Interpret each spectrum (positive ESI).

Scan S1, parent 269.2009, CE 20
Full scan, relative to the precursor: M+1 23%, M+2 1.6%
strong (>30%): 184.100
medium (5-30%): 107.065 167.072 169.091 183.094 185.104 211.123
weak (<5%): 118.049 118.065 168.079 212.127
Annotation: Best structure, with high confidence: 6PPD, CC(C)CC(C)Nc1ccc(Nc2ccccc2)cc1 (C18H24N2, [M+H]+). Class: Organonitrogen compounds. A better scan would help confirm this. tR 41 s.
Candidates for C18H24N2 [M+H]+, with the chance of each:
  6PPD, CC(C)CC(C)Nc1ccc(Nc2ccccc2)cc1, p=0.93
  none of these, p=0.07

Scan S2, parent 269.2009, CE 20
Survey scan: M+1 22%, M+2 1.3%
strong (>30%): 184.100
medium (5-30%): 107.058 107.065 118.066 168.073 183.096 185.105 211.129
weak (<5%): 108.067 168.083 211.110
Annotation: Best structure, with high confidence: 6PPD, CC(C)CC(C)Nc1ccc(Nc2ccccc2)cc1 (C18H24N2, [M+H]+). Class: Organonitrogen compounds. A better scan would help confirm this. tR 42 s.
Candidates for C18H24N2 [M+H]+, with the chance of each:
  6PPD, CC(C)CC(C)Nc1ccc(Nc2ccccc2)cc1, p=0.93
  none of these, p=0.07

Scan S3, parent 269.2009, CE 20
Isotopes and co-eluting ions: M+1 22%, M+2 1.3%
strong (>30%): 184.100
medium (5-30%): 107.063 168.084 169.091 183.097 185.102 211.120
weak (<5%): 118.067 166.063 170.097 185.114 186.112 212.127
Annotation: Best structure, with high confidence: 6PPD, CC(C)CC(C)Nc1ccc(Nc2ccccc2)cc1 (C18H24N2, [M+H]+). Class: Organonitrogen compounds. A better scan would help confirm this. tR 42 s.
Candidates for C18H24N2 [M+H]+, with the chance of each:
  6PPD, CC(C)CC(C)Nc1ccc(Nc2ccccc2)cc1, p=0.93
  none of these, p=0.07

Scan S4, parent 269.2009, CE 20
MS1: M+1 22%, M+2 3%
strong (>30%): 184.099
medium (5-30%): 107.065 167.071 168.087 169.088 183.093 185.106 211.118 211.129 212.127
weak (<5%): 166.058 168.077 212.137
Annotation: [M+H]+ of C18H24N2; a weak lead is 6PPD, CC(C)CC(C)Nc1ccc(Nc2ccccc2)cc1 or something close to it. Class: Organonitrogen compounds. A better scan would help confirm this. tR 42 s.
Candidates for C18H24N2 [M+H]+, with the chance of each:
  6PPD, CC(C)CC(C)Nc1ccc(Nc2ccccc2)cc1, p=0.48
  4-N-(3-methylpentan-2-yl)-1-N-phenylbenzene-1,4-diamine, CCC(C)C(C)Nc1ccc(Nc2ccccc2)cc1, p=0.04
  none of these, p=0.48

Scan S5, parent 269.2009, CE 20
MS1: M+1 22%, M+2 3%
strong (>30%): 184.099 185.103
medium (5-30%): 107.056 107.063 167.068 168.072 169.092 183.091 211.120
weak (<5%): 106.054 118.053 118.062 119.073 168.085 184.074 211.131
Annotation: Best structure, with high confidence: 6PPD, CC(C)CC(C)Nc1ccc(Nc2ccccc2)cc1 (C18H24N2, [M+H]+). Class: Organonitrogen compounds. A better scan would help confirm this. tR 42 s.
Candidates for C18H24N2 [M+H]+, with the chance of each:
  6PPD, CC(C)CC(C)Nc1ccc(Nc2ccccc2)cc1, p=0.93
  none of these, p=0.07

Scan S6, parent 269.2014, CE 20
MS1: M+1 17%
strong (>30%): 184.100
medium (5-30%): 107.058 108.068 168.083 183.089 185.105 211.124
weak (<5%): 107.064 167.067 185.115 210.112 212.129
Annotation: Best structure, with high confidence: 6PPD, CC(C)CC(C)Nc1ccc(Nc2ccccc2)cc1 (C18H24N2, [M+H]+). A better scan would help confirm this. tR 43 s.
Candidates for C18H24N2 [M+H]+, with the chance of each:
  6PPD, CC(C)CC(C)Nc1ccc(Nc2ccccc2)cc1, p=0.93
  none of these, p=0.07

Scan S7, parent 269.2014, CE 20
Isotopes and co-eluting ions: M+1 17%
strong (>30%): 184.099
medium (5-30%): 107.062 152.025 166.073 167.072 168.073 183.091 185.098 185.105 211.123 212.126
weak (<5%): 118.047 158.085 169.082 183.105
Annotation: Best structure, with high confidence: 6PPD, CC(C)CC(C)Nc1ccc(Nc2ccccc2)cc1 (C18H24N2, [M+H]+). Class: Organonitrogen compounds. A better scan would help confirm this. tR 43 s.
Candidates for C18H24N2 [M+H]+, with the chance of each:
  6PPD, CC(C)CC(C)Nc1ccc(Nc2ccccc2)cc1, p=0.93
  none of these, p=0.07

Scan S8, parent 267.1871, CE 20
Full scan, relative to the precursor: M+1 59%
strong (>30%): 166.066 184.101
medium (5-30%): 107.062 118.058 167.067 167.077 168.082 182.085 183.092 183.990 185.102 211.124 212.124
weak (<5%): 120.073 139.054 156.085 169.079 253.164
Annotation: Neutral losses: C4H8 to 211.124. Formula: undetermined. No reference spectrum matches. tR 43 s.

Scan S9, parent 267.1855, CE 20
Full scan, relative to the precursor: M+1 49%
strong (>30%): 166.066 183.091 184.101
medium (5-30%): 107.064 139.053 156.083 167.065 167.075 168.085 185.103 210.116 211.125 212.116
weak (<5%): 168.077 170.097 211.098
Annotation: Neutral losses: C4H8 to 211.125. Formula: undetermined. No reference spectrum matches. tR 44 s.

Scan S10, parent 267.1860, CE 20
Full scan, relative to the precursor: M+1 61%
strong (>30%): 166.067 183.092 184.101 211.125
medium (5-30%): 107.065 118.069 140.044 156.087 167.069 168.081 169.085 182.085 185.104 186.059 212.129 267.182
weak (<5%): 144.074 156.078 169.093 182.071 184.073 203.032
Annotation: Neutral losses: C4H8 to 211.125. Formula: undetermined. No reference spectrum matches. tR 45 s.

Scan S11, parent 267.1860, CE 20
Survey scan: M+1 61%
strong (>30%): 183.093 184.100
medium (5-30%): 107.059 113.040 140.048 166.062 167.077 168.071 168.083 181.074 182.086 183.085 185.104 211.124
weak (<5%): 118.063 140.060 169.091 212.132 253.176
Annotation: Neutral losses: C4H8 to 211.124. Fragments with one fitting formula: 113.040 C9H5+. Formula: undetermined. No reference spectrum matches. tR 45 s.

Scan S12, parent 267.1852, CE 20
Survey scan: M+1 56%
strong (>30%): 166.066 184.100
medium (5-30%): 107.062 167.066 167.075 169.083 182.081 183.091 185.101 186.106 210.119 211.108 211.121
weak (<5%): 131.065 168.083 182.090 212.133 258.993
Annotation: Formula: undetermined. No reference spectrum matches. tR 45 s.

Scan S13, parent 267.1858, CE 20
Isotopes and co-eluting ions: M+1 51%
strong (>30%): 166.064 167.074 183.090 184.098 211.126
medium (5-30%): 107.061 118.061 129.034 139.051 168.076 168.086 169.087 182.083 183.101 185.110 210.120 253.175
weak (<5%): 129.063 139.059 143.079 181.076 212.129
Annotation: Formula: undetermined. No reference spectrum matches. tR 46 s.

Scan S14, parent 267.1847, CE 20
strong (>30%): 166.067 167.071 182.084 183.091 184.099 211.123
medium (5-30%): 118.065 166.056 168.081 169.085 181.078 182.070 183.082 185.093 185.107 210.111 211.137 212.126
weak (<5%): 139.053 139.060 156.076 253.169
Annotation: Neutral losses: C4H8 to 211.123. Ion C18H23N2+, likely [M+H]+ of C18H22N2; structure open. A better scan would help confirm this. tR 46 s.

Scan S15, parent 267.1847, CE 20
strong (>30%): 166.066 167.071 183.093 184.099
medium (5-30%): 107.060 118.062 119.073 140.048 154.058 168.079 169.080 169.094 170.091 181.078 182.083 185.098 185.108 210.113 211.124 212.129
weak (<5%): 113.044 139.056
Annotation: Ion C18H23N2+, likely [M+H]+ of C18H22N2; structure open. tR 46 s.

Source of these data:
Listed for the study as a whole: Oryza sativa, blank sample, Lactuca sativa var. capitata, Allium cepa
Acquired on: Waters Xevo G2 Q-Tof
Sample metadata: growth med: soil (promix and vermiculite); cultivar: Aichiwase white; organism: Allium cepa; tissue: leaf, stem
Title: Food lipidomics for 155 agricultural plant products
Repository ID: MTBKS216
